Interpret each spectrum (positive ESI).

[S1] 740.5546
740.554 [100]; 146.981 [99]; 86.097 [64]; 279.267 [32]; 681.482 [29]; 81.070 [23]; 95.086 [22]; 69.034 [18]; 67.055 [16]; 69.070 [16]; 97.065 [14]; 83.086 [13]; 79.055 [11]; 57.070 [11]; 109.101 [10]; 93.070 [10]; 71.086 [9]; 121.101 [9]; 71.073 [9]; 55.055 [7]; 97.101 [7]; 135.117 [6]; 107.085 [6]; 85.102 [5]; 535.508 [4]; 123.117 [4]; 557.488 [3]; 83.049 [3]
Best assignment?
Likely formula C40H80NO7P ([M+Na]+, ion C40H80NNaO7P+). Likely class: Glycerophospholipids. tR 13.3 min.
Annotated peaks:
- 55.055 = C4H7+
- 57.070 = C4H9+
- 67.055 = C5H7+
- 69.034 = C4H5O+
- 69.070 = C5H9+
- 71.086 = C5H11+
- 79.055 = C6H7+
- 81.070 = C6H9+
- 83.086 = C6H11+
- 85.102 = C6H13+
- 86.097 = C5H12N+
- 93.070 = C7H9+
- 95.086 = C7H11+
- 97.065 = C6H9O+
- 97.101 = C7H13+
- 107.085 = C8H11+
- 109.101 = C8H13+
- 121.101 = C9H13+
- 135.117 = C10H15+
- 146.981 = C2H5NaO4P+
- 681.482 = C37H71NaO7P+ (loss of C3H9N)
- 740.554 = C40H80NNaO7P+ precursor

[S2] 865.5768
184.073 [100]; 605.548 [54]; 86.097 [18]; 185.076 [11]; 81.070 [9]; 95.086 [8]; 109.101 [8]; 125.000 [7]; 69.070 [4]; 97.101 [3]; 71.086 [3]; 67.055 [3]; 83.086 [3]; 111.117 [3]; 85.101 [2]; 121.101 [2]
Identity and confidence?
Low-mass fragments fit 109.101 C8H13+, 95.086 C7H11+, 86.097 C5H12N+, 81.070 C6H9+. tR 13.3 min.

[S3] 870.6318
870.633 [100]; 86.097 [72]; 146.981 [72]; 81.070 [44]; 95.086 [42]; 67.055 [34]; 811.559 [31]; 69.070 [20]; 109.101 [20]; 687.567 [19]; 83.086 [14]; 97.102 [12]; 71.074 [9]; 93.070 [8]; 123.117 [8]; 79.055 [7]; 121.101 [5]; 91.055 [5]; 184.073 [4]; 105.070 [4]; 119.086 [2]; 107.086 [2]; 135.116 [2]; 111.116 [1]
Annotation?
Likely the lipid PC O-42:6 (C50H90NO7P, [M+Na]+). This ion alone may not settle the call. tR 13.4 min.
Annotated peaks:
- 67.055 = C5H7+
- 69.070 = C5H9+
- 79.055 = C6H7+
- 81.070 = C6H9+
- 83.086 = C6H11+
- 86.097 = C5H12N+
- 91.055 = C7H7+
- 93.070 = C7H9+
- 95.086 = C7H11+
- 97.102 = C7H13+
- 105.070 = C8H9+
- 109.101 = C8H13+
- 121.101 = C9H13+
- 123.117 = C9H15+
- 146.981 = C2H5NaO4P+
- 811.559 = C47H81NaO7P+ (loss of C3H9N)
- 870.633 = C50H90NNaO7P+ precursor

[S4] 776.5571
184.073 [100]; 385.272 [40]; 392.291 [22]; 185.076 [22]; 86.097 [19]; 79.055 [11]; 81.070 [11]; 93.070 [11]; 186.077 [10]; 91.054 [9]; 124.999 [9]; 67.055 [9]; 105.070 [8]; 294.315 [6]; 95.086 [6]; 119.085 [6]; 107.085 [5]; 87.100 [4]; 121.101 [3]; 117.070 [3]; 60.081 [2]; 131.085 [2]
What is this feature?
Best ion formula, uncertain: C45H79NO7P+. Likely class: Glycerophospholipids. tR 13.1 min.
Annotated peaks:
- 67.055 = C5H7+
- 79.055 = C6H7+
- 81.070 = C6H9+
- 86.097 = C5H12N+
- 91.054 = C7H7+
- 93.070 = C7H9+
- 95.086 = C7H11+
- 105.070 = C8H9+
- 107.085 = C8H11+
- 119.085 = C9H11+
- 124.999 = C2H6O4P+
- 184.073 = C5H15NO4P+
- 294.315 = C20H40N+
- 385.272 = C18H42O6P+
- 392.291 = C24H40O4+•

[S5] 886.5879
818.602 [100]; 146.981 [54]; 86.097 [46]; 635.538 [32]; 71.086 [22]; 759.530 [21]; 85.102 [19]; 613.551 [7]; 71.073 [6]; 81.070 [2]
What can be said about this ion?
Low-mass fragments fit 86.097 C5H12N+, 85.102 C6H13+, 71.086 C5H11+. tR 13.4 min.

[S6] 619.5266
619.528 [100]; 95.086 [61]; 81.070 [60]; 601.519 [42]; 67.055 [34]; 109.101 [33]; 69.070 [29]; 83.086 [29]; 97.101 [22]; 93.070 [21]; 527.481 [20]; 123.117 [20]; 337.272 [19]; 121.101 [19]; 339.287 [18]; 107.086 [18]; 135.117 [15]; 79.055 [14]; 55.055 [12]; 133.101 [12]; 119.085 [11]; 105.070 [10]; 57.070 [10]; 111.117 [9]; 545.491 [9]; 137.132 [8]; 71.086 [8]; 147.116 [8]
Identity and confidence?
Likely formula C39H70O5 ([M+H]+, ion C39H71O5+). tR 13.5 min.
Annotated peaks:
- 55.055 = C4H7+
- 57.070 = C4H9+
- 67.055 = C5H7+
- 69.070 = C5H9+
- 71.086 = C5H11+
- 79.055 = C6H7+
- 81.070 = C6H9+
- 83.086 = C6H11+
- 93.070 = C7H9+
- 95.086 = C7H11+
- 97.101 = C7H13+
- 105.070 = C8H9+
- 107.086 = C8H11+
- 109.101 = C8H13+
- 111.117 = C8H15+
- 119.085 = C9H11+
- 121.101 = C9H13+
- 123.117 = C9H15+
- 133.101 = C10H13+
- 135.117 = C10H15+
- 137.132 = C10H17+
- 147.116 = C11H15+
- 527.481 = C36H63O2+ (loss of C3H8O3)
- 545.491 = C36H65O3+ (loss of C3H6O2)
- 601.519 = C39H69O4+ (loss of H2O)
- 619.528 = C39H71O5+ precursor

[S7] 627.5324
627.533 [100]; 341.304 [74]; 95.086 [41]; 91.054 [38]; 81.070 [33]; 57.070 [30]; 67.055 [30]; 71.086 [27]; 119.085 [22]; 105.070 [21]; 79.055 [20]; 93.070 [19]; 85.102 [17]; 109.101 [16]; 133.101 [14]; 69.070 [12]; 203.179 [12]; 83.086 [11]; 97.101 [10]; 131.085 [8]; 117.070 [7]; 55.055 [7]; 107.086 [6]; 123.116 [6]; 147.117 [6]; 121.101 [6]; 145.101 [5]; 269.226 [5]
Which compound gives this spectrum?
Best ion formula, uncertain: C41H71O4+. tR 13.1 min.
Annotated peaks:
- 55.055 = C4H7+
- 57.070 = C4H9+
- 67.055 = C5H7+
- 69.070 = C5H9+
- 71.086 = C5H11+
- 79.055 = C6H7+
- 81.070 = C6H9+
- 83.086 = C6H11+
- 85.102 = C6H13+
- 91.054 = C7H7+
- 93.070 = C7H9+
- 95.086 = C7H11+
- 97.101 = C7H13+
- 105.070 = C8H9+
- 107.086 = C8H11+
- 109.101 = C8H13+
- 117.070 = C9H9+
- 119.085 = C9H11+
- 121.101 = C9H13+
- 123.116 = C9H15+
- 131.085 = C10H11+
- 133.101 = C10H13+
- 145.101 = C11H13+
- 147.117 = C11H15+
- 203.179 = C15H23+
- 269.226 = C20H29+
- 341.304 = C21H41O3+
- 627.533 = C41H71O4+ precursor

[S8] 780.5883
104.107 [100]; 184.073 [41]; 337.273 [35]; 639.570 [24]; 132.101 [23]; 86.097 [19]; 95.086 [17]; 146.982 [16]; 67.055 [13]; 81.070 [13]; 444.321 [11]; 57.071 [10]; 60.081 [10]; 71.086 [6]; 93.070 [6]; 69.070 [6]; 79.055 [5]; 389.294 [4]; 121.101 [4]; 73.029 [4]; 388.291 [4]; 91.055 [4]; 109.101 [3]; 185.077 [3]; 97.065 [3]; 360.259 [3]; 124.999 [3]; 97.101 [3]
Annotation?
Best ion formula, uncertain: C45H83NO7P+. Likely class: Glycerophospholipids. tR 13.6 min.
Annotated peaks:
- 57.071 = C4H9+
- 60.081 = C3H10N+
- 67.055 = C5H7+
- 69.070 = C5H9+
- 71.086 = C5H11+
- 79.055 = C6H7+
- 81.070 = C6H9+
- 86.097 = C5H12N+
- 93.070 = C7H9+
- 95.086 = C7H11+
- 104.107 = C5H14NO+
- 121.101 = C9H13+
- 132.101 = C6H14NO2+
- 184.073 = C5H15NO4P+
- 337.273 = C21H37O3+
- 639.570 = C43H75O3+ (loss of C2H8NO4P)

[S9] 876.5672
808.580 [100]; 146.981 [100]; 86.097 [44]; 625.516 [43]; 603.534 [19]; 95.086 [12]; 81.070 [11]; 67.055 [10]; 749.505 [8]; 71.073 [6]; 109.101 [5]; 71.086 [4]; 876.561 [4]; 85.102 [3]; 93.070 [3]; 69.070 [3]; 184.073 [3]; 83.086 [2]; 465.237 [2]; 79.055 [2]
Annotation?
Low-mass fragments fit 95.086 C7H11+, 86.097 C5H12N+, 81.070 C6H9+, 67.055 C5H7+. tR 13.1 min.

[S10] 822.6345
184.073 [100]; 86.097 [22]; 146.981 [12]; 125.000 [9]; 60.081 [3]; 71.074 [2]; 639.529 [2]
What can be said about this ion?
Likely the lipid PC O-40:5 (C48H88NO7P, [M+H]+). tR 13.4 min.
Annotated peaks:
- 86.097 = C5H12N+
- 125.000 = C2H6O4P+
- 184.073 = C5H15NO4P+

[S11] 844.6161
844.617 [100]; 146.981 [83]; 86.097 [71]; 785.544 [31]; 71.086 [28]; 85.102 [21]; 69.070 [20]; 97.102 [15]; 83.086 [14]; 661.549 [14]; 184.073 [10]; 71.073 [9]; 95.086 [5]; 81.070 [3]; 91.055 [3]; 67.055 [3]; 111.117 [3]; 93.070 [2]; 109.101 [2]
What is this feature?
Mass differences fit C3H9N to 785.544. Low-mass fragments fit 97.102 C7H13+, 95.086 C7H11+, 86.097 C5H12N+, 85.102 C6H13+, 83.086 C6H11+, 71.086 C5H11+, 69.070 C5H9+. tR 13.4 min.

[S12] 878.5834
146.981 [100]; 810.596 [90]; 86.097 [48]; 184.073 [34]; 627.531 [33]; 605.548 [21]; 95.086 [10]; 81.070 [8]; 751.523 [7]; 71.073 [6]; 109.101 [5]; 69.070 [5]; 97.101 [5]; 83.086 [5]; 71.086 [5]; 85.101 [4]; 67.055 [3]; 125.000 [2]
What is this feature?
Low-mass fragments fit 109.101 C8H13+, 95.086 C7H11+, 86.097 C5H12N+, 81.070 C6H9+, 69.070 C5H9+. tR 13.6 min.

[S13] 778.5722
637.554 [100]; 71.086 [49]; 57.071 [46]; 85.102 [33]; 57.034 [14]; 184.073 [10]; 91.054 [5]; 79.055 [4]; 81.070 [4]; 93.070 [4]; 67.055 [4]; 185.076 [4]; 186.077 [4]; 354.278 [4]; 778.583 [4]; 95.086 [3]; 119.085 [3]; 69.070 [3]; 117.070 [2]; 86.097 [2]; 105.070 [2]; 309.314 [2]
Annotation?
Best ion formula, uncertain: C45H81NO7P+. Likely class: Glycerophospholipids. tR 13.3 min.
Annotated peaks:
- 57.034 = C3H5O+
- 57.071 = C4H9+
- 67.055 = C5H7+
- 71.086 = C5H11+
- 79.055 = C6H7+
- 81.070 = C6H9+
- 85.102 = C6H13+
- 91.054 = C7H7+
- 93.070 = C7H9+
- 184.073 = C5H15NO4P+
- 778.583 = C45H81NO7P+ precursor

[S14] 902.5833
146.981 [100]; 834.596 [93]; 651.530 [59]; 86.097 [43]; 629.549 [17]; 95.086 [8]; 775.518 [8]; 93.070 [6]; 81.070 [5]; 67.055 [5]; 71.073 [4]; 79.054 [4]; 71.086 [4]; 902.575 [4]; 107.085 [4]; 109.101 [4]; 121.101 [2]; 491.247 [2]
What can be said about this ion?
Best ion formula, uncertain: C49H86NNaO10P+. This ion alone may not settle the call. tR 13.2 min.
Annotated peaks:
- 67.055 = C5H7+
- 71.086 = C5H11+
- 79.054 = C6H7+
- 81.070 = C6H9+
- 86.097 = C5H12N+
- 93.070 = C7H9+
- 95.086 = C7H11+
- 146.981 = C2H5NaO4P+

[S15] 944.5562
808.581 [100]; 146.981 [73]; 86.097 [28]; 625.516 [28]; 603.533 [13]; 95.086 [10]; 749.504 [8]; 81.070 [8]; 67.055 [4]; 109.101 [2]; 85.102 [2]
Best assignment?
Low-mass fragments fit 95.086 C7H11+, 86.097 C5H12N+, 81.070 C6H9+. Commonly read as 86.097 (leucine or isoleucine immonium), though other structures fit. tR 13.1 min.

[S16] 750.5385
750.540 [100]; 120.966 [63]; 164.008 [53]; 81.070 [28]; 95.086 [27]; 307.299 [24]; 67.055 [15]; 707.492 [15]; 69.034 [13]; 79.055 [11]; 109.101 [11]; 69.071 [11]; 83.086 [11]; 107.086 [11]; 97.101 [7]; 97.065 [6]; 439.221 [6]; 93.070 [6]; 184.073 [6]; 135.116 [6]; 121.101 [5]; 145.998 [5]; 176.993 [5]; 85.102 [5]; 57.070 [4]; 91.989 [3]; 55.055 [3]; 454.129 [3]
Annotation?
Composition C41H78NNaO7P+; not identified further. Likely class: Glycerophospholipids. tR 13.6 min.
Annotated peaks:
- 55.055 = C4H7+
- 57.070 = C4H9+
- 67.055 = C5H7+
- 69.034 = C4H5O+
- 69.071 = C5H9+
- 79.055 = C6H7+
- 81.070 = C6H9+
- 83.086 = C6H11+
- 85.102 = C6H13+
- 93.070 = C7H9+
- 95.086 = C7H11+
- 97.065 = C6H9O+
- 97.101 = C7H13+
- 107.086 = C8H11+
- 109.101 = C8H13+
- 121.101 = C9H13+
- 135.116 = C10H15+
- 145.998 = C2H6NNaO3P+
- 164.008 = C2H8NNaO4P+
- 176.993 = C3H7NaO5P+
- 439.221 = C21H37NaO6P+
- 750.540 = C41H78NNaO7P+ precursor

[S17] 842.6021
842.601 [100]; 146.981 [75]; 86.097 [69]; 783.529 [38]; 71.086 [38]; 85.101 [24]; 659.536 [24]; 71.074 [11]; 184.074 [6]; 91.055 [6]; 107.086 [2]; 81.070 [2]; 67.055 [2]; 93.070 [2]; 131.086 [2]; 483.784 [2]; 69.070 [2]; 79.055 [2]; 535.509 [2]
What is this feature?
Likely formula C48H86NO7P ([M+Na]+, ion C48H86NNaO7P+). Likely class: Glycerophospholipids. tR 13.1 min.
Annotated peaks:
- 71.086 = C5H11+
- 85.101 = C6H13+
- 86.097 = C5H12N+
- 91.055 = C7H7+
- 146.981 = C2H5NaO4P+
- 783.529 = C45H77NaO7P+ (loss of C3H9N)
- 842.601 = C48H86NNaO7P+ precursor

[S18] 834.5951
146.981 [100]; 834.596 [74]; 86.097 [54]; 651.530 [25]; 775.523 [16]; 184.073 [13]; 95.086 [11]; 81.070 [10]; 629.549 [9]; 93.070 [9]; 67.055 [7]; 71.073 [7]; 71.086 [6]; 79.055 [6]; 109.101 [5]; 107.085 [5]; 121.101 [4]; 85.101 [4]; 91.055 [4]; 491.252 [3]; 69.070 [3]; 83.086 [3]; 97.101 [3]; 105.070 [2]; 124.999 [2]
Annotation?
Likely formula C46H86NO8P ([M+Na]+, ion C46H86NNaO8P+). Likely class: Glycerophospholipids. tR 13.3 min.
Annotated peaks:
- 67.055 = C5H7+
- 71.086 = C5H11+
- 79.055 = C6H7+
- 81.070 = C6H9+
- 85.101 = C6H13+
- 86.097 = C5H12N+
- 93.070 = C7H9+
- 95.086 = C7H11+
- 107.085 = C8H11+
- 109.101 = C8H13+
- 121.101 = C9H13+
- 146.981 = C2H5NaO4P+
- 775.523 = C43H77NaO8P+ (loss of C3H9N)
- 834.596 = C46H86NNaO8P+ precursor

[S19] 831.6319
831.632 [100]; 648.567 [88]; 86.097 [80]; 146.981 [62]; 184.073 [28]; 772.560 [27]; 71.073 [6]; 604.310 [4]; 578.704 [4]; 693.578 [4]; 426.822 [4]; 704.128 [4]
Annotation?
Composition C47H89N2NaO6P+; not identified further. Likely class: Sphingolipids. tR 13.1 min.
Annotated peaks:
- 86.097 = C5H12N+
- 146.981 = C2H5NaO4P+
- 772.560 = C44H80NNaO6P+ (loss of C3H9N)
- 831.632 = C47H89N2NaO6P+ precursor

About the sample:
Source: Homo sapiens
MS platform: Q-Exactive HF
Treatment: before mindfulness training (control)
Time: before training
Data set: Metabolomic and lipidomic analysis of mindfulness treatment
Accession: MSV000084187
